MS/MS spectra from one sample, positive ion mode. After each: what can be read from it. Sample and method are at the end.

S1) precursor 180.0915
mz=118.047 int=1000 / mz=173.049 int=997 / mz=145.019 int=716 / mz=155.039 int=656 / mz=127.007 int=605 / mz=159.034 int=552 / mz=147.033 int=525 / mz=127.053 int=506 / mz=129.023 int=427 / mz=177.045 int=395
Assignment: Probably not a sample metabolite as such: calcium adduct ion, CaC5H18NO3+. RT 60 s.

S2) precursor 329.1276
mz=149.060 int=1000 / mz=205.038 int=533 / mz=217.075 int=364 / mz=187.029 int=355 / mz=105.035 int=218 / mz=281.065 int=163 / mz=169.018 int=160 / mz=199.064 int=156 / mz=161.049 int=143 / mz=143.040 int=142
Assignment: Likely metal adduct ion. RT 64 s.

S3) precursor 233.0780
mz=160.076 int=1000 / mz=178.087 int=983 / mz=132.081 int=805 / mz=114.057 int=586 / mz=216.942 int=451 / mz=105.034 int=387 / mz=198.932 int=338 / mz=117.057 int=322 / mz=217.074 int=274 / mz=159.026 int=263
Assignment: Ion formula C11H14NaO4+; adduct and structure open. This ion alone may not settle the call. Some main peaks are unassigned, so the spectrum may be mixed. RT 67 s.

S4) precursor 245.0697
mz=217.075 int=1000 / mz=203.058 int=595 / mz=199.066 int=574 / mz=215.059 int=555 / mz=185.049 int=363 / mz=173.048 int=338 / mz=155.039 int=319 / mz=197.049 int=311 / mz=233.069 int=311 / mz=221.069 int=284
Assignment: Likely metal adduct ion. A better scan would help confirm this. RT 69 s.

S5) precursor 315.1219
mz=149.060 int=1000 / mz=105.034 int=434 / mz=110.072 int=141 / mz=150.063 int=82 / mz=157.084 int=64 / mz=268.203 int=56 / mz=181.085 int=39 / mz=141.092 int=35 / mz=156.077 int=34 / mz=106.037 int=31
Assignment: Tentatively Diethylene glycol dibenzoate, O=C(OCCOCCOC(=O)c1ccccc1)c1ccccc1 (C18H18O5, [M+H]+). RT 70 s.
Structure candidates for C18H18O5 [M+H]+, most likely first: 52% Diethylene glycol dibenzoate, O=C(OCCOCCOC(=O)c1ccccc1)c1ccccc1 | 48% other
Peaks: m/z 105.034 C7H5O+ | m/z 149.060 C9H9O2+ | m/z 157.084 C8H13O3+

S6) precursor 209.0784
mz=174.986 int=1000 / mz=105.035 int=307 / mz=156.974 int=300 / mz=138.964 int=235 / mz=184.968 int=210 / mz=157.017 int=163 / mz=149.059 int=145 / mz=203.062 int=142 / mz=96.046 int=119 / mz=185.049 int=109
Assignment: Likely inorganic or metal-containing ion. A better scan would help confirm this. RT 80 s.

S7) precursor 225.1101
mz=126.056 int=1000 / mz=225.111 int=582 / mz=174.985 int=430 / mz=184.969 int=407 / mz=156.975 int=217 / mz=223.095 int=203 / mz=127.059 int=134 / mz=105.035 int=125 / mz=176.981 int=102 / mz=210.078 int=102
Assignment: Tentative composition C10H18NaO4+. This spectrum alone may not be enough to confirm it. Some main peaks are unassigned, so the spectrum may be mixed. RT 84 s.

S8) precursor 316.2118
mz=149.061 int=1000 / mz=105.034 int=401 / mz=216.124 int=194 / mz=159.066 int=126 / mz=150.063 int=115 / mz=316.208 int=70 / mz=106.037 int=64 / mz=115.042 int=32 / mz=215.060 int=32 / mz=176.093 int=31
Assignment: Tentative composition C16H30NO5+. A better scan would help confirm this. RT 85 s.
Structure candidates for C16H29NO5 [M+H]+, most likely first: 24% COC(=O)CCC(=O)OCCN1C(C)(C)CC(O)CC1(C)C | 11% C=C(CC(=O)OC)OOCCN1C(C)(C)CC(O)CC1(C)C | 65% other
Peaks: m/z 105.034 C7H5O+ | m/z 149.061 C9H9O2+ | m/z 159.066 C7H11O4+ | m/z 216.124 C10H18NO4+

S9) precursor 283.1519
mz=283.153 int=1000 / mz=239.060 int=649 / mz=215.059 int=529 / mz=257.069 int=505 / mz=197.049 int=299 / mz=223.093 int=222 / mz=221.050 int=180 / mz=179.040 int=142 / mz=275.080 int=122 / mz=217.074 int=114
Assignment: Tentative composition C13H24NaO5+. Some main peaks are unassigned, so the spectrum may be mixed. RT 91 s.

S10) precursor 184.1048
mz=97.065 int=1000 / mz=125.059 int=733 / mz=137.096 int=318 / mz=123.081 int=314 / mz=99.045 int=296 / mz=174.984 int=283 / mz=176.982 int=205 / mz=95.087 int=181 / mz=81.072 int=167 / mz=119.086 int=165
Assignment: Not annotated. RT 91 s.

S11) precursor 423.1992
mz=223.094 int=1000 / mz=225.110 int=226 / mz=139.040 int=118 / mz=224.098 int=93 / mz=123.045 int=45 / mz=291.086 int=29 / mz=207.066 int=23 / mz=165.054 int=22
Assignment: Tentative composition C20H32NaO8+. RT 93 s.
Peaks: m/z 123.045 C7H7O2+ | m/z 139.040 C7H7O3+ | m/z 225.110 C10H18NaO4+

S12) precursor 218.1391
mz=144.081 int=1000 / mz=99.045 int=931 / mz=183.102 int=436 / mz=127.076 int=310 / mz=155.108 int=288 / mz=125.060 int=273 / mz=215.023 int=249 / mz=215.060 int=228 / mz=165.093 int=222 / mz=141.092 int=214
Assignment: Ion C10H20NO4+, likely [M+NH4]+ of C10H16O4; structure open. RT 95 s.
Structure candidates for C10H16O4 [M+NH4]+, most likely first: 32% 6,9-dioxo-decanoic acid, CC(=O)CCC(=O)CCCCC(=O)O | 3% 4-acetyl-4-hydroxyoctane-2,7-dione, CC(=O)CCC(O)(CC(C)=O)C(C)=O | 65% other
Peaks: m/z 99.045 C5H7O2+ | m/z 125.060 C7H9O2+ (C3H11NO2 lost) | m/z 127.076 C7H11O2+ (C3H9NO2 lost) | m/z 141.092 C8H13O2+ (C2H7NO2 lost) | m/z 155.108 C9H15O2+ (CH5NO2 lost) | m/z 165.093 C10H13O2+ (2 H2O + NH3 lost) | m/z 183.102 C10H15O3+ (H2O + NH3 lost)

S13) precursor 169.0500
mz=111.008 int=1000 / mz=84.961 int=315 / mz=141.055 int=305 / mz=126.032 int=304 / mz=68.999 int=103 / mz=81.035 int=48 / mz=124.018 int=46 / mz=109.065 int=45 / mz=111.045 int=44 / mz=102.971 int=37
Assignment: Tentatively 2,6-Dimethoxyquinone, COC1=CC(=O)C=C(OC)C1=O (C8H8O4, [M+H]+). Class: Organooxygen compounds. RT 102 s.
Structure candidates for C8H8O4 [M+H]+, most likely first: 59% 2,6-Dimethoxyquinone, COC1=CC(=O)C=C(OC)C1=O | 14% 2,5-Dimethoxy-1,4-benzoquinone, COC1=CC(=O)C(OC)=CC1=O | 5% 4,5-dimethoxycyclohexa-3,5-diene-1,2-dione, COC1=CC(=O)C(=O)C=C1OC | 4% 3,5-dimethoxycyclohexa-3,5-diene-1,2-dione, COC1=CC(=O)C(=O)C(OC)=C1 | 18% other
Peaks: m/z 81.035 C5H5O+ (C3H4O3 lost) | m/z 111.008 C5H3O3+ (C3H6O lost) | m/z 111.045 C6H7O2+ (C2H2O2 lost) | m/z 141.055 C7H9O3+ (CO lost)

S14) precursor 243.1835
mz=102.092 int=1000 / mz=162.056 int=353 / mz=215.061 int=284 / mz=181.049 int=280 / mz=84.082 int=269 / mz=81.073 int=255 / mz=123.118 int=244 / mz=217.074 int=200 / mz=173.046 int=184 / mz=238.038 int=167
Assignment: Fragments with one fitting formula: 123.118 C9H15+, 84.082 C5H10N+. RT 103 s.

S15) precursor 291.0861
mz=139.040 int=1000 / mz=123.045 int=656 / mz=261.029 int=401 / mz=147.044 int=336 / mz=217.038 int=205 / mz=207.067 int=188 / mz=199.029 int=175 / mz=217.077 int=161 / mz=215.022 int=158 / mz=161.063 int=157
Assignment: [M+H]+ of C15H14O6; a weak lead is epicatechin, Oc1cc(O)c2c(c1)OC(c1ccc(O)c(O)c1)C(O)C2 or something close to it. RT 107 s.
Structure candidates for C15H14O6 [M+H]+, most likely first: 38% epicatechin, Oc1cc(O)c2c(c1)OC(c1ccc(O)c(O)c1)C(O)C2 | 21% 3`,4,4`,5,7-Pentahydroxyflavan, Oc1cc(O)c2c(c1)OC(c1ccc(O)c(O)c1)CC2O | 41% other
Peaks: m/z 123.045 C7H7O2+ | m/z 139.040 C7H7O3+ | m/z 147.044 C9H7O2+ | m/z 207.067 C11H11O4+ (C4H4O2 lost)

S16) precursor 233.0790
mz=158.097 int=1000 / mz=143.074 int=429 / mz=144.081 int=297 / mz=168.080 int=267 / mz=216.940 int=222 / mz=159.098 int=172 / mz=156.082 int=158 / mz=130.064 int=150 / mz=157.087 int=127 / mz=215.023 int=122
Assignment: Probably not a sample metabolite as such: calcium adduct ion, CaC7H17N2O4+. RT 109 s.

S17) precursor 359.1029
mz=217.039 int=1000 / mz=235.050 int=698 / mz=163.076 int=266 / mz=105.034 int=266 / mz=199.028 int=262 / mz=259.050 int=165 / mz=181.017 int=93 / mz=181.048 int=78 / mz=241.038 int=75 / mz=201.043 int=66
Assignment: Ranked ion formulas (unconfirmed): C21H15N2O4+, score 0.22. RT 112 s.

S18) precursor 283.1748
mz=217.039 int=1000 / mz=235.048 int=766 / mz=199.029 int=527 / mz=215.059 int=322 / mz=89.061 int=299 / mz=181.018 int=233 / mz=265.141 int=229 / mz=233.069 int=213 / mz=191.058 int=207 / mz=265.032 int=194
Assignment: Fragments with one fitting formula: 89.061 C4H9O2+. RT 120 s.

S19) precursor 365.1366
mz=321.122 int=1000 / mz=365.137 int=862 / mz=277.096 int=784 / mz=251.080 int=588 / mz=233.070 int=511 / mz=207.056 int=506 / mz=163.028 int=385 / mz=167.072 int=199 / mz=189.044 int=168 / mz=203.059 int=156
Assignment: Likely metal adduct ion. RT 124 s.

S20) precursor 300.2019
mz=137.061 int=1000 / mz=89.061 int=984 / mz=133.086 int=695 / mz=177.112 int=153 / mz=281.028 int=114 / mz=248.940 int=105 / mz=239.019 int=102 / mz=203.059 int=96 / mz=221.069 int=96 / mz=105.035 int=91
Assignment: [M+NH4]+ of C12H26O7, probably Hexaethylene glycol, OCCOCCOCCOCCOCCOCCO. A better scan would help confirm this. RT 125 s.
Structure candidates for C12H26O7 [M+NH4]+, most likely first: 79% Hexaethylene glycol, OCCOCCOCCOCCOCCOCCO | 21% other
Peaks: m/z 89.061 C4H9O2+ (piece *CCOCCO) | m/z 105.035 C7H5O+ | m/z 133.086 C6H13O3+ (piece *CCOCCOCCO) | m/z 137.061 C8H9O2+

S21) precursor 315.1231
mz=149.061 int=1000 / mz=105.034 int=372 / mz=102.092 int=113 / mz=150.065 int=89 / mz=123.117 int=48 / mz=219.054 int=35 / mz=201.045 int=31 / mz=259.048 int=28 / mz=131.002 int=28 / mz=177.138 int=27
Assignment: [M+H]+ of C18H18O5, probably Diethylene glycol dibenzoate, O=C(OCCOCCOC(=O)c1ccccc1)c1ccccc1. A better scan would help confirm this. RT 134 s.
Structure candidates for C18H18O5 [M+H]+, most likely first: 80% Diethylene glycol dibenzoate, O=C(OCCOCCOC(=O)c1ccccc1)c1ccccc1 | 20% other
Peaks: m/z 105.034 C7H5O+ benzoyl | m/z 149.061 C9H9O2+ (piece *CCOC(=O)c1ccccc1)

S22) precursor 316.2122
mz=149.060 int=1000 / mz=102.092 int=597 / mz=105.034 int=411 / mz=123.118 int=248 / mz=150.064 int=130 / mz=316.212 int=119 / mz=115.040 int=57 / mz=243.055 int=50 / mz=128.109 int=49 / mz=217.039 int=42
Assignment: Ion C16H30NO5+, likely [M+H]+ of C16H29NO5; structure open. A better scan would help confirm this. RT 136 s.
Structure candidates for C16H29NO5 [M+H]+, most likely first: 9% COC(=O)CCC(=O)OCCN1C(C)(C)CC(O)CC1(C)C | 3% CC1(C)CC(OC(=O)CCCC(=O)O)CC(C)(C)N1CCO (in silico) | 88% other
Peaks: m/z 102.092 C5H12NO+ | m/z 105.034 C7H5O+ | m/z 115.040 C5H7O3+ | m/z 123.118 C9H15+ | m/z 128.109 C7H14NO+ | m/z 149.060 C9H9O2+ | m/z 316.212 C16H30NO5+ precursor

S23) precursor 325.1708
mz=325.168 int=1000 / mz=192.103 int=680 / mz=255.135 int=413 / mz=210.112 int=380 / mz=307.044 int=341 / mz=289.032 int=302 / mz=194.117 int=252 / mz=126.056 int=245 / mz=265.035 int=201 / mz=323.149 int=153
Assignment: Probably not a sample metabolite as such: calcium adduct ion, CaC16H31NOS+. RT 138 s.

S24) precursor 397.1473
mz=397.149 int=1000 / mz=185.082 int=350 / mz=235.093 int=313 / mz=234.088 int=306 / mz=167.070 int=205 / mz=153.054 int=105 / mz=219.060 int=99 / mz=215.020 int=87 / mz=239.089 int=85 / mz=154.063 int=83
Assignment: Mass differences fit C6H10O5 to 235.093. RT 147 s.

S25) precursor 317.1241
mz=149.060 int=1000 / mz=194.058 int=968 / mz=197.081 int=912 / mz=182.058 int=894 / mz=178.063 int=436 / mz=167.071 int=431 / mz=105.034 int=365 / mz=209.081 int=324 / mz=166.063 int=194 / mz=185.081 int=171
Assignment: Ion C14H21O8+, likely [M+H]+ of C14H20O8; structure open. A better scan would help confirm this. RT 149 s.
Peaks: m/z 105.034 C7H5O+ | m/z 149.060 C9H9O2+ | m/z 167.071 C9H11O3+ | m/z 185.081 C9H13O4+ | m/z 197.081 C10H13O4+ | m/z 209.081 C11H13O4+

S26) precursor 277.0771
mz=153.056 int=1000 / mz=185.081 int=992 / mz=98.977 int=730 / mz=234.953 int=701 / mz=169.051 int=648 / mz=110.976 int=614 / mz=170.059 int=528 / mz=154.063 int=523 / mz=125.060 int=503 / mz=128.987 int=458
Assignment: Ion C12H13N4O2S+, likely [M+H]+ of C12H12N4O2S; structure open. A better scan would help confirm this. RT 151 s.
Peaks: m/z 125.060 C7H9O2+ | m/z 154.063 C6H8N3O2+ | m/z 169.051 C9H5N4+ | m/z 185.081 C10H9N4+ (C2H4O2S lost)

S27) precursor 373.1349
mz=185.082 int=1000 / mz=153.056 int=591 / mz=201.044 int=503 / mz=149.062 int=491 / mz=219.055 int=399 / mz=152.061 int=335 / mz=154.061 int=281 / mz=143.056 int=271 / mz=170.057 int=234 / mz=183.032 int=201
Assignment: Mass differences fit C8H13NO5 to 170.057. Ranked ion formulas (unconfirmed): C18H21N4O3S+, score 0.16. RT 152 s.

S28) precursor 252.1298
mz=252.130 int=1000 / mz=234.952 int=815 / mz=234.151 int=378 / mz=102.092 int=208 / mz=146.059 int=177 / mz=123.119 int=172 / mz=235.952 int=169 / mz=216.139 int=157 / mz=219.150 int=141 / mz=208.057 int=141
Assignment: Fragments with one fitting formula: 123.119 C9H15+. RT 153 s.

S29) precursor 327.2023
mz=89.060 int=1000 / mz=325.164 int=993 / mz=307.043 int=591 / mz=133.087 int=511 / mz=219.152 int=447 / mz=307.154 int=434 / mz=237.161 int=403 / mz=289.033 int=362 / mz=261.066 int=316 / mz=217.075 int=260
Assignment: [M+H]+ of C14H30O8, probably heptaethylene glycol, OCCOCCOCCOCCOCCOCCOCCO. Some main peaks are unassigned, so the spectrum may be mixed. RT 155 s.

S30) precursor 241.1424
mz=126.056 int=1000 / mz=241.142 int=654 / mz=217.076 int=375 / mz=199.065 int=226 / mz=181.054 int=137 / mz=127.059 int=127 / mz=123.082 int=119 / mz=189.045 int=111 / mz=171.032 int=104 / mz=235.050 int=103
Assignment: No annotation. RT 160 s.

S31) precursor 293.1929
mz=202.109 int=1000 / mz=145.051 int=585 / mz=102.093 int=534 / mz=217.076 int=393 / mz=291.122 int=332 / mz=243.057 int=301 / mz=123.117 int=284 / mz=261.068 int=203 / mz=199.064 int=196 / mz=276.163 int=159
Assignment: Unknown. RT 161 s.

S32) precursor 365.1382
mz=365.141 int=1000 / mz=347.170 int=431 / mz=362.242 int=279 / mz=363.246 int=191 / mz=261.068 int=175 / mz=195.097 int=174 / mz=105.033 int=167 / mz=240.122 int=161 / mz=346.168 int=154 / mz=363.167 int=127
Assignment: Tentative composition C20H22NaO5+. This ion alone may not settle the call. Some main peaks are unassigned, so the spectrum may be mixed. RT 162 s.

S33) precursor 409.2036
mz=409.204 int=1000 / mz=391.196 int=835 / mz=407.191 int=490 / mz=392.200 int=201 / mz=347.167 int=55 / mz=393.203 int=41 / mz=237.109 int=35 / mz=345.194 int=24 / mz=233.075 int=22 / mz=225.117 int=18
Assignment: Mass differences fit H2O to 391.196. RT 163 s.

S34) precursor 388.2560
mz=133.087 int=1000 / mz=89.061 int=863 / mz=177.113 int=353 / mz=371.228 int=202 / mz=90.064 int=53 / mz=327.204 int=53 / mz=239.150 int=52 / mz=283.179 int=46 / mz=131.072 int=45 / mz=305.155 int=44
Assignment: [M+NH4]+ of C16H34O9, probably Octaethylene glycol, OCCOCCOCCOCCOCCOCCOCCOCCO. RT 168 s.
Structure candidates for C16H34O9 [M+NH4]+, most likely first: 87% Octaethylene glycol, OCCOCCOCCOCCOCCOCCOCCOCCO | 13% other
Peaks: m/z 89.061 C4H9O2+ (piece *CCOCCO) | m/z 131.072 C6H11O3+ | m/z 133.087 C6H13O3+ (piece *CCOCCOCCO) | m/z 177.113 C8H17O4+ (piece *CCOCCOCCOCCO) | m/z 239.150 C10H23O6+ (piece *OCCOCCOCCOCCOCCO) | m/z 327.204 C14H31O8+ (piece *OCCOCCOCCOCCOCCOCCOCCO) | m/z 371.228 C16H35O9+ (NH3 lost)

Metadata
Species: Homo sapiens
Instrument: impact
Sample: clinical group: healthy; extract: methanol-water (1:1); method: C18 reverse phase, positive ESI, Bruker Maxis Impact; material: feces
Title: SEED Grants - - Fecal
Keywords: GNPS, SEED Grants, Metabolomics, Fecal
